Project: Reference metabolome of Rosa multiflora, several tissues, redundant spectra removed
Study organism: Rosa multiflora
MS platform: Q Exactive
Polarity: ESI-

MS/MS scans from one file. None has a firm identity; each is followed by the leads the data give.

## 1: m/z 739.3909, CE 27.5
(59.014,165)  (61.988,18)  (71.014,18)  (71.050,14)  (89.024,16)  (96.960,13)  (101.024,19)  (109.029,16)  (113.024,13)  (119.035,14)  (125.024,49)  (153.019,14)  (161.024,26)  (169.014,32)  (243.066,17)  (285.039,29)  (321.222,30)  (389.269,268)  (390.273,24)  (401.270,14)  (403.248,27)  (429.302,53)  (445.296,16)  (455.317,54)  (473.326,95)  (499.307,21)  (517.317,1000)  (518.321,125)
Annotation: Likely formula C36H56O12 ([M+CH3COO]-, ion C38H59O14-). Estimated probability 0.89.
Fragment ions: 59.014 = C2H3O2- | 125.024 = C6H5O3- | 389.269 = C24H37O4- | 429.302 = C27H41O4- | 455.317 = C29H43O4- | 517.317 = C30H45O7-

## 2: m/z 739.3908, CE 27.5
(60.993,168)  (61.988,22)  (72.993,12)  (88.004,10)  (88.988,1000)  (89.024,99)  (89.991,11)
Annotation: Best ion formula, uncertain: C38H59O14-. Estimated probability 0.57.
Fragment ions: 60.993 = CHO3- | 88.988 = C2HO4- | 89.024 = C3H5O3-

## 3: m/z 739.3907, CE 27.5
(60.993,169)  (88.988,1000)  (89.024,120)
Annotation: Best ion formula, uncertain: C38H59O14-. Estimated probability 0.57.
Fragment ions: 60.993 = CHO3- | 88.988 = C2HO4- | 89.024 = C3H5O3-

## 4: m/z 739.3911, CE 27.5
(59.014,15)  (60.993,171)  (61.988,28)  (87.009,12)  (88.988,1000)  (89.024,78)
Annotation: Best ion formula, uncertain: C38H59O14-. Estimated probability 0.57.
Fragment ions: 60.993 = CHO3- | 88.988 = C2HO4- | 89.024 = C3H5O3-

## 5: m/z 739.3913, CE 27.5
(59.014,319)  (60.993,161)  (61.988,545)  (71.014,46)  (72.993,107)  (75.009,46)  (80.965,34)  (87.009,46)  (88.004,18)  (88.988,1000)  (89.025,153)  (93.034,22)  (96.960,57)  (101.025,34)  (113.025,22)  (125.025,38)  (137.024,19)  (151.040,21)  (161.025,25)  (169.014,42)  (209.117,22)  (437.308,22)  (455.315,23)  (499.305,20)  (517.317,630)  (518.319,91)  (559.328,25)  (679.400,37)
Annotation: Best ion formula, uncertain: C38H59O14-. Estimated probability 0.90.
Fragment ions: 59.014 = C2H3O2- | 60.993 = CHO3- | 71.014 = C3H3O2- | 72.993 = C2HO3- | 75.009 = C2H3O3- | 87.009 = C3H3O3- | 88.988 = C2HO4- | 89.025 = C3H5O3- | 169.014 = C7H5O5- | 517.317 = C30H45O7-

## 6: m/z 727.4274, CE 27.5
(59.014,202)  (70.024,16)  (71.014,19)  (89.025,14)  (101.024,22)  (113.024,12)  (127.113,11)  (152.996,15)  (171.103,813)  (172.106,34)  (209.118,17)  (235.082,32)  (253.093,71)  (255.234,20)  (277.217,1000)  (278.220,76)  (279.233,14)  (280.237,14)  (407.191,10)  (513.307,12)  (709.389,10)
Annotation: By mass alone: 171.103 C9H15O3-, 59.014 C2H3O2-. No formula scored well. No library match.

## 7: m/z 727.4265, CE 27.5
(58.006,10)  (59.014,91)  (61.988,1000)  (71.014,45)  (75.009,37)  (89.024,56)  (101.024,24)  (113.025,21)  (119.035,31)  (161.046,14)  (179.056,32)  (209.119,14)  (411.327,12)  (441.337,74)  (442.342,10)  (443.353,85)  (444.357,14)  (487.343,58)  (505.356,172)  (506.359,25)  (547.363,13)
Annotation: Ion formula C38H63O13-; adduct and structure open. Much of the strong signal is not assigned to this ion.

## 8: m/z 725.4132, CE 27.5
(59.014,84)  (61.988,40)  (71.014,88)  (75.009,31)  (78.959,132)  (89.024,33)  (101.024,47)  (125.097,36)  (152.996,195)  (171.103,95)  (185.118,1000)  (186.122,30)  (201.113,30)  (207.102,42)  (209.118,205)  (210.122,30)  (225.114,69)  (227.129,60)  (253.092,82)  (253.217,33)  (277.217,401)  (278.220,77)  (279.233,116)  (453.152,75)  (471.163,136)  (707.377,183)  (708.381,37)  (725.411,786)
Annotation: By mass alone: 171.103 C9H15O3-, 71.014 C3H3O2-, 59.014 C2H3O2-. No formula scored well. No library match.

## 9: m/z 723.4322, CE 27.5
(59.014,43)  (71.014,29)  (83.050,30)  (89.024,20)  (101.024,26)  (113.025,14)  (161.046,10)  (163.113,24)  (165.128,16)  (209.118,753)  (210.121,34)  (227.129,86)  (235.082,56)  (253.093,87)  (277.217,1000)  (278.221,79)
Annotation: Candidate ion formulas, none certain: C39H63O12- (score 0.88, explains 90%). If right, neutral C39H64O12, [M-H]-. Under C39H63O12-: peaks explained: 277.217 C18H29O2-, 253.093 C9H17O8-, 235.082 C9H15O7-, 227.129 C12H19O4-, 209.118 C12H17O3-, 59.014 C2H3O2-. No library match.

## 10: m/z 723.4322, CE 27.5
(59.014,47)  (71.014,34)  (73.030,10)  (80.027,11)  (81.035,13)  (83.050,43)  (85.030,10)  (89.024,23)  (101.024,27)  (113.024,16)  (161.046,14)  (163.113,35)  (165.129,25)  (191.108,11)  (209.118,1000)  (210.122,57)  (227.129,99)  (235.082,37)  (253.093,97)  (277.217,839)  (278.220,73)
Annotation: Candidate ion formulas, none certain: C39H63O12- (score 0.88, explains 90%). Under C39H63O12-: main product ions: 277.217 C18H29O2-, 253.093 C9H17O8-, 227.129 C12H19O4-, 209.118 C12H17O3-, 83.050 C5H7O-, 59.014 C2H3O2-. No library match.

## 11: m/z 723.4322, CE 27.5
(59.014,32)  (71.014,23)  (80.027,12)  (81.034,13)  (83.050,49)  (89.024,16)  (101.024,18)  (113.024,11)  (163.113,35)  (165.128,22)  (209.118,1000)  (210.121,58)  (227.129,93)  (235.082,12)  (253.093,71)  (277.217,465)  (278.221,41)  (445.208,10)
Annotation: Candidate ion formulas, none certain: C39H63O12- (score 0.88, explains 90%). If right, neutral C39H64O12, [M-H]-. Under C39H63O12-: main product ions: 277.217 C18H29O2-, 253.093 C9H17O8-, 227.129 C12H19O4-, 209.118 C12H17O3-, 83.050 C5H7O-. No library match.

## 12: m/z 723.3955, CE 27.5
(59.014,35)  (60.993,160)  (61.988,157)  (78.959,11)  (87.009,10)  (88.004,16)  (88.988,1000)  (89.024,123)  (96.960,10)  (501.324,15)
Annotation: Candidate ion formulas, none certain: C30H63N2O15S- (score 0.64, explains 96%). Under C30H63N2O15S-: fragments: 89.024 C3H5O3-, 88.988 C2HO4-, 60.993 CHO3-. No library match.

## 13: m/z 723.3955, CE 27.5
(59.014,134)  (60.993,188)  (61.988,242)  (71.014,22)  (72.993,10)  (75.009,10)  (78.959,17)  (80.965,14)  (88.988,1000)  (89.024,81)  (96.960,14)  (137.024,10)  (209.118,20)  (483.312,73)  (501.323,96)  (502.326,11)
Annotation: By mass alone: 89.024 C3H5O3-, 59.014 C2H3O2-. Candidate ion formulas, none certain: C30H63N2O15S- (score 0.18, explains 94%). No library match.

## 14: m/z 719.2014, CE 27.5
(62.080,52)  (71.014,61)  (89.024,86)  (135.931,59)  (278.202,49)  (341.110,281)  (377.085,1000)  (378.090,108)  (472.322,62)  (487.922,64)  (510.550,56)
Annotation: By mass alone: 89.024 C3H5O3-, 71.014 C3H3O2-. No formula scored well. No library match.

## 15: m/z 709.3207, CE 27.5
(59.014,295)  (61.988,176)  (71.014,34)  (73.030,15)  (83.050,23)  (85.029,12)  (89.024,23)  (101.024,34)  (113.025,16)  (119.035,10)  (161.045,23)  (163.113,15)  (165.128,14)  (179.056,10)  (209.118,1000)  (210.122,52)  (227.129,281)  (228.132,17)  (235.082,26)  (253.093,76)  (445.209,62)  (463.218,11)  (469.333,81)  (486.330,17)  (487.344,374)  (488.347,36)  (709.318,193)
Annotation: Best ion formula, uncertain: C33H54ClO14-. Estimated probability 0.68.
Fragment ions: 59.014 = C2H3O2- | 209.118 = C12H17O3- | 227.129 = C12H19O4- | 253.093 = C9H17O8- | 445.209 = C21H33O10- | 487.344 = C30H47O5- | 709.318 = C33H54ClO14- precursor

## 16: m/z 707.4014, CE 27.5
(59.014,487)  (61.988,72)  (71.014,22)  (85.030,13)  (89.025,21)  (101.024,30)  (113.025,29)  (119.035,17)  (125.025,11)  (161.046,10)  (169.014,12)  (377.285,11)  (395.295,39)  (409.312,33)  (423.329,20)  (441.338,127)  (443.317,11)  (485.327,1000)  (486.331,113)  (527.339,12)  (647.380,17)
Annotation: Likely formula C36H56O10 ([M+CH3COO]-, ion C38H59O12-). Class: Prenol lipids. Estimated probability 0.81.
Fragment ions: 59.014 = C2H3O2- | 441.338 = C29H45O3- | 485.327 = C30H45O5-

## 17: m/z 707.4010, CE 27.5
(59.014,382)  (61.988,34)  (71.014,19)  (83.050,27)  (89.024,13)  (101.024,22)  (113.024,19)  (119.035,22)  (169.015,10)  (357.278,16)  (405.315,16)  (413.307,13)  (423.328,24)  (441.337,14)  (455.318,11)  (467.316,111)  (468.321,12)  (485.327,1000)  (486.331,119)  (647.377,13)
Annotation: Likely formula C36H56O10 ([M+CH3COO]-, ion C38H59O12-). Class: Prenol lipids. Estimated probability 0.82.
Fragment ions: 59.014 = C2H3O2- | 467.316 = C30H43O4- | 485.327 = C30H45O5-

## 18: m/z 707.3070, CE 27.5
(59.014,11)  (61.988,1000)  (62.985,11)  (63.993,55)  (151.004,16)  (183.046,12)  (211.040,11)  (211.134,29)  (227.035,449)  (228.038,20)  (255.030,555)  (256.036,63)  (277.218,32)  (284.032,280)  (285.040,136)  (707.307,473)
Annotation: Best ion formula, uncertain: C39H47O12-. Estimated probability 0.58.
Fragment ions: 227.035 = C13H7O4- | 284.032 = C15H8O6-• | 707.307 = C39H47O12- precursor

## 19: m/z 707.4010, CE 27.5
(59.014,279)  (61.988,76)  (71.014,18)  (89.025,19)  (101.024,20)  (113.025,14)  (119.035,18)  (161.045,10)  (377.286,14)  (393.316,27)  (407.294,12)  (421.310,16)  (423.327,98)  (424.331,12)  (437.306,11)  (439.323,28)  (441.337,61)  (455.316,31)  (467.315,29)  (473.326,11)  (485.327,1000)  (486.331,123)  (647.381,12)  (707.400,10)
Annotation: Likely formula C36H56O10 ([M+CH3COO]-, ion C38H59O12-). Class: Prenol lipids. Estimated probability 0.81.
Fragment ions: 59.014 = C2H3O2- | 423.327 = C29H43O2- | 441.337 = C29H45O3- | 485.327 = C30H45O5- | 707.400 = C38H59O12- precursor
